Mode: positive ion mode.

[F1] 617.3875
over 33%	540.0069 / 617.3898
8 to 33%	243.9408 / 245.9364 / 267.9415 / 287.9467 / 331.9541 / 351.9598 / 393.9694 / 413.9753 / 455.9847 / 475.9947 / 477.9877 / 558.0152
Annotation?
Best ion formula, uncertain: C30H58NaO11+. This scan alone may not settle the call. Some main peaks are unassigned, so the spectrum may be mixed. Retention time: 411 s.

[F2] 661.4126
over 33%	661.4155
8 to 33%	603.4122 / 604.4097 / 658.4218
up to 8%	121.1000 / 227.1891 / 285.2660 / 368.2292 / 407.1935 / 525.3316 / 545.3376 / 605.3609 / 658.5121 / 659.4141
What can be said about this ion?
The ion is C32H62NaO12+. This scan alone may not settle the call. Retention time: 411 s.

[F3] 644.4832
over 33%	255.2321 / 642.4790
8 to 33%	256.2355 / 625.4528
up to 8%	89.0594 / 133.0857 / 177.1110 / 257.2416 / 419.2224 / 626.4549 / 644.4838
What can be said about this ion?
Best ion formula, uncertain: C34H71KNO7+. Another ion of the same compound would help confirm this. Estimated probability 0.55. Retention time: 412 s.
Peaks: 255.2321 C16H31O2+

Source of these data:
Species: Homo sapiens
MS platform: maXis
Study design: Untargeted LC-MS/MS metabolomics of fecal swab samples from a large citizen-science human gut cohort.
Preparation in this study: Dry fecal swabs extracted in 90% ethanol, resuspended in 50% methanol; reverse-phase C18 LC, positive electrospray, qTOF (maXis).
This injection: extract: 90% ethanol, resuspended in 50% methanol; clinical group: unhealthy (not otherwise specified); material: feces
Project: AmericanGut3K dataset
Repository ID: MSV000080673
